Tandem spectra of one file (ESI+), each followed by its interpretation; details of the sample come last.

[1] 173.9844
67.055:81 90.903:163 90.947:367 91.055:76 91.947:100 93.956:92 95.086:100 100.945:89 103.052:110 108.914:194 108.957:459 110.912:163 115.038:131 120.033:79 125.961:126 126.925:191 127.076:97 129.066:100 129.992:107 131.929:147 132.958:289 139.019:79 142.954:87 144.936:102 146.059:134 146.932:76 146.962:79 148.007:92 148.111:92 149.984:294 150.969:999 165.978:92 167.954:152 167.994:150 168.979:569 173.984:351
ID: Reads as inorganic or metal-containing ion. It comes off at 885 s.

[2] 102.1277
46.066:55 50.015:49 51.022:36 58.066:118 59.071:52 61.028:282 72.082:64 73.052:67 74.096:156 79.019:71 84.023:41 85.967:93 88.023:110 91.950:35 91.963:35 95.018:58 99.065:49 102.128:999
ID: Ion formula probably C6H16N+. This spectrum alone may not be enough to confirm it. It comes off at 887 s.

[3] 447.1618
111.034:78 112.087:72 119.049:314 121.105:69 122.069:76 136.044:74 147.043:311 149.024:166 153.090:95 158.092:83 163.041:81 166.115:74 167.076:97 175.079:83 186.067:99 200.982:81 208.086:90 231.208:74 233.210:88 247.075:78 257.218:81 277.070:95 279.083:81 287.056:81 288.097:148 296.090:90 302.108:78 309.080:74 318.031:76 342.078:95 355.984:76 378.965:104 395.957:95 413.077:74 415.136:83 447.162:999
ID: Losses from the precursor: CH4O to 415.136. By mass alone: 112.087 C5H10N3+. No formula scored well. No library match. It comes off at 890 s.

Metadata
Source: Stereospermum acuminatissimum
Study design: Dereplication of iridoid-type compounds in an extract of Stereospermum acuminatissimum using GNPS molecular networking.
Data set: extraction of irridoids from stereospermum genus.
